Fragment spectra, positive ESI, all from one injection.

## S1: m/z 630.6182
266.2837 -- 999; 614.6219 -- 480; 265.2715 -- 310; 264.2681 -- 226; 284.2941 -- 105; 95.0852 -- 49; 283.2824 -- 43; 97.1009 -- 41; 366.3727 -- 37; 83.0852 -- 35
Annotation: Likely formula C42H81NO3 ([M+H-H2O]+, ion C42H80NO2+). (p = 0.73). Retention time: 9.9 min. Energy setting: 35.
Chance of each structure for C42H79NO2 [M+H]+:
- N-(3-hydroxyoctadec-4-en-2-yl)tetracosa-2,4-dienamide, CCCCCCCCCCCCCC=CC(O)C(C)NC(=O)C=CC=CCCCCCCCCCCCCCCCCCCC (6%)
- something else (94%)

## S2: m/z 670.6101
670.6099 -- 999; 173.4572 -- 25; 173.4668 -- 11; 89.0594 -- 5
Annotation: Ion formula C42H81NNaO3+; adduct and structure open. This ion alone may not settle the call. Retention time: 9.9 min. Energy setting: 35.

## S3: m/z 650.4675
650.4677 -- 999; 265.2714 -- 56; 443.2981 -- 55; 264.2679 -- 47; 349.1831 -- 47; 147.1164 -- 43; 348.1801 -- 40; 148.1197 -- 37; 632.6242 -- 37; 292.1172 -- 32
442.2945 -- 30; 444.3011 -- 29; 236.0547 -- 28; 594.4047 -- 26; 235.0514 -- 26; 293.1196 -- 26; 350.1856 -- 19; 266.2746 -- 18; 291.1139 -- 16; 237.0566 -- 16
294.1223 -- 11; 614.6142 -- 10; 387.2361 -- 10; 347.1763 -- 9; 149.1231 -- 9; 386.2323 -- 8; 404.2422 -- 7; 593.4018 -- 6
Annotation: Precursor loses C4H8 to 594.4047. By mass alone: 147.1164 C11H15+. Formula: undetermined. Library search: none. Retention time: 9.9 min. Energy setting: 35.

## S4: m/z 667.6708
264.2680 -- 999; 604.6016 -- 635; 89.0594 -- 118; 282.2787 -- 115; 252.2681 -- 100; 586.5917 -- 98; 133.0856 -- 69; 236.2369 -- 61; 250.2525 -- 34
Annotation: A weak lead: Cer 42:1;O2, C42H83NO3, [M+NH4]+. (p = 0.90) The spectrum may be mixed. Retention time: 9.9 min. Energy setting: 35.

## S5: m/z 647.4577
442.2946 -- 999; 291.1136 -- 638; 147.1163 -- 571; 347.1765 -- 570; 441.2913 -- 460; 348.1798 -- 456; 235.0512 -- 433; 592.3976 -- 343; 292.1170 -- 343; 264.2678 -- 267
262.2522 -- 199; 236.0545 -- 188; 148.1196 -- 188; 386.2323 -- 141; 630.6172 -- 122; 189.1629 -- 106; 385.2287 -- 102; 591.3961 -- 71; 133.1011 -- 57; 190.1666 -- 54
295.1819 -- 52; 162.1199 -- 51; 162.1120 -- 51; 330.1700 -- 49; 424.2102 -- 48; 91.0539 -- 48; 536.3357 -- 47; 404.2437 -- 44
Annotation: Ion formula probably C42H64O3P+. Some main peaks are unassigned, so the spectrum may be mixed. Retention time: 10.0 min. Energy setting: 35.

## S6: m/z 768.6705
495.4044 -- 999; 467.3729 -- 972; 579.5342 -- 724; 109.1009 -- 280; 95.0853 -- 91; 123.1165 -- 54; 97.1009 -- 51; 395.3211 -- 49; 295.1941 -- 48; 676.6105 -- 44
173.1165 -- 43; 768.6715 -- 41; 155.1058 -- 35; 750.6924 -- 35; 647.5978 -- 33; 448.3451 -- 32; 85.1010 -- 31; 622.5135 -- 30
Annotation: Ion formula probably C46H90NO7+. Retention time: 10.0 min. Energy setting: 35.

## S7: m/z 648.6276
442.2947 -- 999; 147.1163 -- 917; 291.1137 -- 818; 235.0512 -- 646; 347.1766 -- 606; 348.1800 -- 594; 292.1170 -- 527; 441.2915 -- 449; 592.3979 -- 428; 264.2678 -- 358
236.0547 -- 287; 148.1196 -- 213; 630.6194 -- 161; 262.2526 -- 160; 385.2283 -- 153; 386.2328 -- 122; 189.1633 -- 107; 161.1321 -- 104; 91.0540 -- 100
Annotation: Ion formula C42H82NO3+; adduct and structure open. A better scan would help confirm this. The spectrum may be mixed. Retention time: 10.0 min. Energy setting: 35.

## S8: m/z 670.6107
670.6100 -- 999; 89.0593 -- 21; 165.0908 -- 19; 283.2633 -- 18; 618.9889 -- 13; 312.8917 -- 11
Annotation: A weak lead: Cer 42:2;O2, C42H81NO3, [M+Na]+. This ion alone may not settle the call. (p = 0.60). Retention time: 10.0 min. Energy setting: 35.

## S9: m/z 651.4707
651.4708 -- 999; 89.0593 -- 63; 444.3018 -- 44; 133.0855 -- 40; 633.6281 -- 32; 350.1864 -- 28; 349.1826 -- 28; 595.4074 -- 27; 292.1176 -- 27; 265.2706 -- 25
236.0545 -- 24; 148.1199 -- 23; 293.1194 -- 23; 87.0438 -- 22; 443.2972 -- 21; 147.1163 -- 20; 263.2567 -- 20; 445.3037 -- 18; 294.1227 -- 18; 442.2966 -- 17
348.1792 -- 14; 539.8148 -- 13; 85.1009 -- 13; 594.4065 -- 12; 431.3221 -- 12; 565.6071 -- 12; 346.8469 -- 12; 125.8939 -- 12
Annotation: Precursor loses C4H8 to 595.4074. By mass alone: 147.1163 C11H15+, 89.0593 C4H9O2+, 87.0438 C4H7O2+, 85.1009 C6H13+. Formula: undetermined. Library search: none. Retention time: 10.0 min. Energy setting: 35.

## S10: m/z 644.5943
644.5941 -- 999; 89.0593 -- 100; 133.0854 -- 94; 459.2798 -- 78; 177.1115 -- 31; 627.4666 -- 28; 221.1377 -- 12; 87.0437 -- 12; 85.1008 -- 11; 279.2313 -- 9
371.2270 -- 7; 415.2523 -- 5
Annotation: A weak lead: Cer 40:1;O2, C40H79NO3, [M+Na]+. This ion alone may not settle the call. (p = 0.51). Retention time: 9.9 min. Energy setting: 35.

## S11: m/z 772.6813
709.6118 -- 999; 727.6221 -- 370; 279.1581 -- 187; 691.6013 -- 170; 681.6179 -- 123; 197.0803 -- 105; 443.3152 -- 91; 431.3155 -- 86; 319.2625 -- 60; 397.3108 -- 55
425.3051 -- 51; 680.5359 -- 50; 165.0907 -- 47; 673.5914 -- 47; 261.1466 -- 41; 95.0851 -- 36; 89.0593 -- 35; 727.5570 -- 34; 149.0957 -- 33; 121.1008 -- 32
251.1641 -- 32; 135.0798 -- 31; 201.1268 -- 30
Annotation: Precursor loses C2H7N to 727.6221. Ion formula probably C49H90NO5+. (p = 0.70) The spectrum may be mixed. Retention time: 9.9 min. Energy setting: 35.

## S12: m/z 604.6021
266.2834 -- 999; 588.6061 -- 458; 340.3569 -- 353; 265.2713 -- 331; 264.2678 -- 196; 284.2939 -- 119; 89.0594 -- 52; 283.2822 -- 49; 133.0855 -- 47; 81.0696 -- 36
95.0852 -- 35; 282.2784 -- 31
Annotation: Likely the lipid Cer 40:1;O2 (C40H79NO3, [M+H-H2O]+). (p = 0.80). Retention time: 9.9 min. Energy setting: 35.

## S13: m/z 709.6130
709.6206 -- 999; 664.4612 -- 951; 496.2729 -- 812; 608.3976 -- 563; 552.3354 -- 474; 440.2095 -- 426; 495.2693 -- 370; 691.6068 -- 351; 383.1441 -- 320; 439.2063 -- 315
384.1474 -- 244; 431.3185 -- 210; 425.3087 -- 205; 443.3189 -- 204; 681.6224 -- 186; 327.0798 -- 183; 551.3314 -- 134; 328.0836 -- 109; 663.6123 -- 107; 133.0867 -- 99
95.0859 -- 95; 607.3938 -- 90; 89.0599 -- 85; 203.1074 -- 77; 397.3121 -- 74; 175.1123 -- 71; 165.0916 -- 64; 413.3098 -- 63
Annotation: By mass alone: 95.0859 C7H11+, 89.0599 C4H9O2+. Formula: undetermined. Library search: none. Retention time: 9.9 min. Energy setting: 35.

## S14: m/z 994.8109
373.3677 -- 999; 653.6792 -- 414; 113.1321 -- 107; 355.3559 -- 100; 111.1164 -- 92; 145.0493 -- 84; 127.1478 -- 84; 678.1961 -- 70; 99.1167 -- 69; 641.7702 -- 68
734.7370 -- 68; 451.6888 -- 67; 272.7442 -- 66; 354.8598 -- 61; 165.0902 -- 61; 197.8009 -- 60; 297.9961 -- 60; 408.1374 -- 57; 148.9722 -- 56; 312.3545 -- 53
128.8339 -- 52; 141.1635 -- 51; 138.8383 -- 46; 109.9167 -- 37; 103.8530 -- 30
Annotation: By mass alone: 145.0493 C6H9O4+, 127.1478 C9H19+, 113.1321 C8H17+, 111.1164 C8H15+, 99.1167 C7H15+. Formula: undetermined. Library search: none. Retention time: 9.9 min. Energy setting: 35.

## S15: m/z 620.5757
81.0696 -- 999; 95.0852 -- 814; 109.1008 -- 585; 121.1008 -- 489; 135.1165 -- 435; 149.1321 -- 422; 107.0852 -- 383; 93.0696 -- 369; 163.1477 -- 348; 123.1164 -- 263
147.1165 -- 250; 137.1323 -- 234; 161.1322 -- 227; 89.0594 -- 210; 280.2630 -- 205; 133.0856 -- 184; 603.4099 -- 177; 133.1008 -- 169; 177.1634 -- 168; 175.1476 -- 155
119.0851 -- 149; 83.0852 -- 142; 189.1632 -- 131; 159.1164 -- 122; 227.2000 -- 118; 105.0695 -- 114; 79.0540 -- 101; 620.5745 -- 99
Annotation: Ion formula probably C43H74NO+. Class: Prenol lipids. (p = 0.76). Retention time: 9.9 min. Energy setting: 35.

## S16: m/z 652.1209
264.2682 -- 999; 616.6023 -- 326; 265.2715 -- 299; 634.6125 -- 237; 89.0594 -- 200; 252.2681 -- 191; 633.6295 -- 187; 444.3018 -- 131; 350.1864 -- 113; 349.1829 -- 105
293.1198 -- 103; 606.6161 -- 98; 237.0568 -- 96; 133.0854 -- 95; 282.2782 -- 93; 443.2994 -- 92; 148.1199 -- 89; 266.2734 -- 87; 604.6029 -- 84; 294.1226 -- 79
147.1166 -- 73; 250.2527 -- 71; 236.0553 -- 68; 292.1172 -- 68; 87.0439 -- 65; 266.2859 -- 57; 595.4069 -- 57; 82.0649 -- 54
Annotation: Likely multiply charged ion. This ion alone may not settle the call. (p = 0.90). Retention time: 9.9 min. Energy setting: 35.

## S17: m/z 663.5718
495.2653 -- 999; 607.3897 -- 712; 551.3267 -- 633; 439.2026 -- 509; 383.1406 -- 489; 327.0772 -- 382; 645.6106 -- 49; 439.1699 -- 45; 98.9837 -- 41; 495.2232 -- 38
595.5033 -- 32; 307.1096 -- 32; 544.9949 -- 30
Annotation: Ion formula probably C45H75O3+. A better scan would help confirm this. Some main peaks are unassigned, so the spectrum may be mixed. The spectrum may be mixed. Retention time: 9.9 min. Energy setting: 35.

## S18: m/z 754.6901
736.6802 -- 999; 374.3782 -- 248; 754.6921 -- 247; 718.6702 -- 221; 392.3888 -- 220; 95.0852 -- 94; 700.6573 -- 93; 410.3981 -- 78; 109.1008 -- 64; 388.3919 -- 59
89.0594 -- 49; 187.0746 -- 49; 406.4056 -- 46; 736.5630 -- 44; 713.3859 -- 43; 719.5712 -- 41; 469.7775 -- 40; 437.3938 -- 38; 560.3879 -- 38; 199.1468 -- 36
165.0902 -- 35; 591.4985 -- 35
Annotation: Precursor loses H2O to 736.6802, 2 H2O to 718.6702. A weak lead: Cer 46:1;O5, C46H91NO6, [M+H]+. (p = 0.88). Retention time: 10.0 min. Energy setting: 35.

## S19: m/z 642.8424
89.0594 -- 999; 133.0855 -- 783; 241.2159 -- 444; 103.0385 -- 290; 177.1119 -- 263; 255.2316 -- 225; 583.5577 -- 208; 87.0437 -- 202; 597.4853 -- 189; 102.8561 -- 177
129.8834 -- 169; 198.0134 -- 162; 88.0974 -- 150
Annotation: By mass alone: 103.0385 C4H7O3+, 89.0594 C4H9O2+, 87.0437 C4H7O2+. Formula: undetermined. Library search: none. Retention time: 10.0 min. Energy setting: 35.

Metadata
Organism or sample type: Homo sapiens
Acquired on: Obitrap ID-X Tribrid
Study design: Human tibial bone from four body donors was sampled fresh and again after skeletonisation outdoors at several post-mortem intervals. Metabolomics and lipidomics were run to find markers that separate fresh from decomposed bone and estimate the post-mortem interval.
Clinical group: deceased body donor
Method: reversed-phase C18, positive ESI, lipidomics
Decomposition stage: Skeletonised
Material: tibial bone
Time: 219 days post-mortem
Study: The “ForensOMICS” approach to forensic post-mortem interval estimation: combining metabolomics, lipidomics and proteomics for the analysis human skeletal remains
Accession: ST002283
